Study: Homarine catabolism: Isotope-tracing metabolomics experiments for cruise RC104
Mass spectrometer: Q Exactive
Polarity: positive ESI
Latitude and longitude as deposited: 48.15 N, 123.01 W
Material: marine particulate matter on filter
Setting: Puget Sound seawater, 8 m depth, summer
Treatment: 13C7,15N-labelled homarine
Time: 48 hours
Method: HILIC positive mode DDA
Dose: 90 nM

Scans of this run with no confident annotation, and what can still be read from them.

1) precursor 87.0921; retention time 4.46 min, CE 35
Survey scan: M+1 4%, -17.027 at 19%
53.039 | 2.6 / 58.066 | 2.7 / 70.066 | 100.0 C4H8N+ loss of NH3 / 87.092 | 26.9 C4H11N2+ precursor
Result: Ion C4H11N2+, likely [M+H]+ of C4H10N2; structure open.
Candidates for C4H10N2 [M+H]+, with the chance of each: 2-methylprop-1-ene-1,1-diamine, CC(C)=C(N)N: 0.11 | 1-imino-2-methylpropan-2-amine, CC(C)(N)C=N: 0.04 | but-3-ene-1,1-diamine, C=CCC(N)N: 0.04 | 2-(methylideneamino)propan-2-amine, C=NC(C)(C)N: 0.04 | pyrrolidin-3-amine, NC1CCNC1: 0.03 | not listed: 0.74

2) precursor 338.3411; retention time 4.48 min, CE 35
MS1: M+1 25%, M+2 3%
55.055 | 12.8 C4H7+ / 57.071 | 21.4 C4H9+ / 67.055 | 8.1 C5H7+ / 69.071 | 32.2 C5H9+ / 71.086 | 16.6 C5H11+ / 81.070 | 16.7 C6H9+ / 83.086 | 33.0 C6H11+ / 85.102 | 9.7 C6H13+ / 95.086 | 18.2 C7H11+ / 97.065 | 7.4 C6H9O+ / 97.102 | 26.9 C7H13+ / 100.076 | 7.9 C5H10NO+ / 109.101 | 12.4 C8H13+ / 111.081 | 8.5 C7H11O+ / 111.117 | 10.3 C8H15+ / 114.091 | 10.5 C6H12NO+ / 121.101 | 11.3 C9H13+ / 135.117 | 13.2 C10H15+ / 149.132 | 6.9 C11H17+ loss of C11H27NO / 303.304 | 14.8 / 321.315 | 24.1 C22H41O+ loss of NH3 / 338.341 | 100.0 C22H44NO+ precursor
Result: Ion C22H44NO+, likely [M+H]+ of C22H43NO; structure open. Likely class: Fatty Acyls.

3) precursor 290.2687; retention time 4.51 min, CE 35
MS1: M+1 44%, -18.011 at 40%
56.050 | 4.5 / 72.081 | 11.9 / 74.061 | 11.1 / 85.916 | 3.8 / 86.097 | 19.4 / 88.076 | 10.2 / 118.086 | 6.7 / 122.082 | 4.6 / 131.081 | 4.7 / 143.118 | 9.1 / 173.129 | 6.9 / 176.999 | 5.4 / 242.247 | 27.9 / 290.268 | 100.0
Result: Low-mass fragments fit 122.082 C4H12NO3+, 118.086 C5H12NO2+, 88.076 C4H10NO+, 86.097 C5H12N+, 72.081 C4H10N+. Formula: undetermined. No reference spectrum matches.

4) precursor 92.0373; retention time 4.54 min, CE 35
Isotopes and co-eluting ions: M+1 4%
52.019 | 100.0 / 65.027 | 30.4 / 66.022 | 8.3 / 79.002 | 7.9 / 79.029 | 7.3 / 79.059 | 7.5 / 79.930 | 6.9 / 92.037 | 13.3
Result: Neutral losses: HCN to 65.027. Low-mass fragments fit 79.029 C4H3N2+. Formula: undetermined. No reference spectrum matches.

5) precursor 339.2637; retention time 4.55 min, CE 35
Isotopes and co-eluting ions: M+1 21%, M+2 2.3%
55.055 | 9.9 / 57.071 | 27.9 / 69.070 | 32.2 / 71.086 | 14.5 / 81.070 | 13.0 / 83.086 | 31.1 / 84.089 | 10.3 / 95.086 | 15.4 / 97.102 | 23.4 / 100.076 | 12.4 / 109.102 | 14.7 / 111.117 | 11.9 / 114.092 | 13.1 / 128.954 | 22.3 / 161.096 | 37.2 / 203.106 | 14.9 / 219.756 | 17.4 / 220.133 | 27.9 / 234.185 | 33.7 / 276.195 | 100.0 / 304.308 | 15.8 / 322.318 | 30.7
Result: Ranked ion formulas (unconfirmed): C19H35N2O3+ (score 0.70, explains 66%). If right, neutral C19H34N2O3, [M+H]+. If C19H35N2O3+: fragments: 276.195 C17H26NO2+, 234.185 C15H24NO+, 161.096 C11H13O+, 114.092 C6H12NO+, 111.117 C8H15+, 109.102 C8H13+, 100.076 C5H10NO+, 97.102 C7H13+, 95.086 C7H11+, 83.086 C6H11+, 81.070 C6H9+, 71.086 C5H11+, 69.070 C5H9+, 57.071 C4H9+, 55.055 C4H7+. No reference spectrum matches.

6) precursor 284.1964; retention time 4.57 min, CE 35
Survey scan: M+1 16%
68.908 | 9.1 / 69.012 | 9.3 / 69.070 | 11.6 C5H9+ / 71.913 | 11.4 / 90.086 | 9.1 / 99.044 | 16.7 C5H7O2+ loss of C9H19N3O / 168.850 | 10.9 / 193.133 | 23.1 C11H17N2O+ loss of C3H9NO2 / 199.779 | 9.6 / 218.766 | 13.6 / 218.777 | 41.0 / 221.128 | 20.5 C12H17N2O2+ loss of C2H9NO / 239.139 | 100.0 C12H19N2O3+ loss of C2H7N / 263.960 | 11.5 / 266.212 | 9.9 / 284.197 | 17.4 C14H26N3O3+ precursor
Result: Ion formula probably C14H26N3O3+. A better scan would help confirm this.

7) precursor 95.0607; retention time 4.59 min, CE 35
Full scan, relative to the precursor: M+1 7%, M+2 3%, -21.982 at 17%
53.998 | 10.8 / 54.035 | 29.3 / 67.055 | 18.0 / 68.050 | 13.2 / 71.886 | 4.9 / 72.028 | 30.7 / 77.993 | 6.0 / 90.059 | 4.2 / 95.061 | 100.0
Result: Neutral losses: HCN to 68.050. Low-mass fragments fit 68.050 C4H6N+, 67.055 C5H7+. Formula: undetermined. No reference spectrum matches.

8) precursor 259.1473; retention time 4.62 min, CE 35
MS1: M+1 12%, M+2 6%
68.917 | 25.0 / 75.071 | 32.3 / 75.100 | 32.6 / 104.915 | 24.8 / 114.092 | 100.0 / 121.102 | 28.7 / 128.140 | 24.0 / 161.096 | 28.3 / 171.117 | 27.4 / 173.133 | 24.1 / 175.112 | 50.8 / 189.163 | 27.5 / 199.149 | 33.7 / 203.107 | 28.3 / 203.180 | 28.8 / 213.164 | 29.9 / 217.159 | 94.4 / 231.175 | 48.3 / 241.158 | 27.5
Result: Low-mass fragments fit 171.117 C13H15+, 121.102 C9H13+, 114.092 C6H12NO+. Formula: undetermined. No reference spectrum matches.

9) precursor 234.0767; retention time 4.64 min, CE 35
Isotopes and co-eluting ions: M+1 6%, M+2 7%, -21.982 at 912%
57.071 | 1.2 / 63.944 | 0.9 / 68.886 | 1.0 / 74.983 | 1.1 / 74.995 | 1.2 / 76.914 | 1.2 / 81.940 | 1.1 / 112.073 | 14.7 C4H11NNaO+ loss of C3H6O3S / 144.993 | 74.3 C3H6NaO3S+ loss of C4H11NO / 158.850 | 1.0 / 163.003 | 2.9 / 167.170 | 1.0 / 172.109 | 1.1 / 178.122 | 7.0 / 186.020 | 4.2 / 187.883 | 6.4 / 210.899 | 6.9 / 218.154 | 3.0 / 220.845 | 3.1 / 234.077 | 100.0 C7H17NNaO4S+ precursor
Result: Tentatively C[N+](C)(CCO)CCCS(=O)(=O)[O-] (C7H17NO4S, [M+Na]+). Likely class: Organic sulfonic acids and derivatives.
Candidates for C7H17NO4S [M+Na]+, with the chance of each: C[N+](C)(CCO)CCCS(=O)(=O)[O-]: 0.54 | not listed: 0.46

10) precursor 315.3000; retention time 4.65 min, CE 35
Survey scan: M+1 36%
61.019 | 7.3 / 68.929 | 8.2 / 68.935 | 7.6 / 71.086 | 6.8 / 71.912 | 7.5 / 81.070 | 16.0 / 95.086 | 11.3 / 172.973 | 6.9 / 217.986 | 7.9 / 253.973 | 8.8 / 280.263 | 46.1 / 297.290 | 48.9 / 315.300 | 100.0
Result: Composition C18H39N2O2+; not identified further.

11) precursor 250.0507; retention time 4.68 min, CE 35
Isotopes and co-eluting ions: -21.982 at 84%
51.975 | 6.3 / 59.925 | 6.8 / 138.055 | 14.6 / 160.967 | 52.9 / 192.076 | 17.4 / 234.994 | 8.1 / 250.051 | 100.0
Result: Composition C7H17KNO4S+; not identified further. This ion alone may not settle the call.

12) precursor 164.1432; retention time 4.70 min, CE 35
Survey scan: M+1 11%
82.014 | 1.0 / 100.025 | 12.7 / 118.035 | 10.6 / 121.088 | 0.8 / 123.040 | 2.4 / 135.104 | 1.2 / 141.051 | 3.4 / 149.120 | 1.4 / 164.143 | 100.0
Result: Ion formula probably C11H18N+. The call may need more than this one scan.

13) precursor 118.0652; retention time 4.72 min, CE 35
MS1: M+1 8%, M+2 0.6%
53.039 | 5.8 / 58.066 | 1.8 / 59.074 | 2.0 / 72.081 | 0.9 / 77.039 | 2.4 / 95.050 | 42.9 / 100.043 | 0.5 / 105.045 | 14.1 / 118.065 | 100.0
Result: Ion formula probably C8H8N+.

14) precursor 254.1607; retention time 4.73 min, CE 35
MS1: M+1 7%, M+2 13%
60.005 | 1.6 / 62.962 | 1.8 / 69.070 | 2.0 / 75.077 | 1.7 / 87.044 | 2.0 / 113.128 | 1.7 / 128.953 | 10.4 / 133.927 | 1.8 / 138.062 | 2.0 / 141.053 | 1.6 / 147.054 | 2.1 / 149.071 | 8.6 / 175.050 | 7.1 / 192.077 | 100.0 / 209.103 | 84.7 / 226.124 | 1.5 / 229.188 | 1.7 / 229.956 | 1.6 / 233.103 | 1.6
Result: Neutral losses: C2H7N to 209.103. Low-mass fragments fit 149.071 C8H9N2O+. Formula: undetermined. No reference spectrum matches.

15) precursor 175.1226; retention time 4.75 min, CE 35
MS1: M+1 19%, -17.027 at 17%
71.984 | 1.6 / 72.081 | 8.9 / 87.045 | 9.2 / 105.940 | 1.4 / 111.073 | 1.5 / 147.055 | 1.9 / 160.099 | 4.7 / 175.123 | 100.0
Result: Ion formula probably C11H15N2+.
